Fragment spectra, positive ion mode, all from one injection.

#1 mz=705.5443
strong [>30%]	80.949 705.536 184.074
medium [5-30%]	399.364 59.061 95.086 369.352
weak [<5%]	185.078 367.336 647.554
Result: By mass alone: 95.086 C7H11+, 59.061 C2H7N2+. No confident formula. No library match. Observed at 15.0 min.

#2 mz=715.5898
strong [>30%]	715.586 [precursor] 369.353
medium [5-30%]	647.559 [C39H76NaO5+ (loss of C4H4O)] 95.086 [C7H11+] 370.355 81.071 [C6H9+] 109.102 [C8H13+] 71.086 [C5H11+] 147.117 [C11H15+] 161.133 [C12H17+]
Result: Tentative composition C43H80NaO6+. Observed at 15.0 min.

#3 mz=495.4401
strong [>30%]	495.442 [precursor] 57.071 [C4H9+] 95.086 [C7H11+] 71.086 [C5H11+]
medium [5-30%]	85.102 [C6H13+] 109.102 [C8H13+] 81.071 [C6H9+] 83.086 [C6H11+] 67.055 [C5H7+] 69.071 [C5H9+]
Result: Tentative composition C31H59O4+. Observed at 15.4 min.

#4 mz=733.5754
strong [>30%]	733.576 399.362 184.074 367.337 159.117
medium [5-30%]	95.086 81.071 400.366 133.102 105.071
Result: By mass alone: 133.102 C10H13+, 105.071 C8H9+, 95.086 C7H11+, 81.071 C6H9+. No confident formula. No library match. Observed at 15.4 min.

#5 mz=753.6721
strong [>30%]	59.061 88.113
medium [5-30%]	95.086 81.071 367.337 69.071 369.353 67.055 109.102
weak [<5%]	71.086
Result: By mass alone: 109.102 C8H13+, 95.086 C7H11+, 88.113 C5H14N+, 81.071 C6H9+, 69.071 C5H9+, 67.055 C5H7+, 59.061 C2H7N2+. Ranked ion formulas (unconfirmed): C45H89N2O6+ (96% of fragment height). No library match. Observed at 15.5 min.

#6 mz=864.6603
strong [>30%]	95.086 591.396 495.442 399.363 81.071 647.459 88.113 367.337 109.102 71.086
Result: By mass alone: 109.102 C8H13+, 95.086 C7H11+, 88.113 C5H14N+, 81.071 C6H9+, 71.086 C5H11+. No confident formula. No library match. Observed at 15.8 min.

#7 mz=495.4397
strong [>30%]	495.442 [precursor] 57.071 [C4H9+] 71.086 [C5H11+] 95.086 [C7H11+]
medium [5-30%]	85.102 [C6H13+] 109.102 [C8H13+] 81.071 [C6H9+] 67.055 [C5H7+] 83.086 [C6H11+] 183.175 [C12H23O+]
Result: Tentative composition C31H59O4+. Observed at 16.1 min.

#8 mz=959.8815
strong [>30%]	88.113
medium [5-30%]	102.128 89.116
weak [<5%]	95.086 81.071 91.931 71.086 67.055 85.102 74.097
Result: Tentative composition C61H116NO6+. What was isolated is the M+1 isotope of that ion. Estimated probability 0.66. Observed at 16.7 min.

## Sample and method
Species: Homo sapiens
Acquired on: Q-Exactive
Preparation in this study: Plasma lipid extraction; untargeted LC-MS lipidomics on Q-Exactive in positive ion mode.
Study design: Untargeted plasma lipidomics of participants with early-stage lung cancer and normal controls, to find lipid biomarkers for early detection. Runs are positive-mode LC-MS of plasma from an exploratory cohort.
Method: positive mode LC-MS, Q-Exactive
Clinical group: normal control
Material: plasma
Dataset: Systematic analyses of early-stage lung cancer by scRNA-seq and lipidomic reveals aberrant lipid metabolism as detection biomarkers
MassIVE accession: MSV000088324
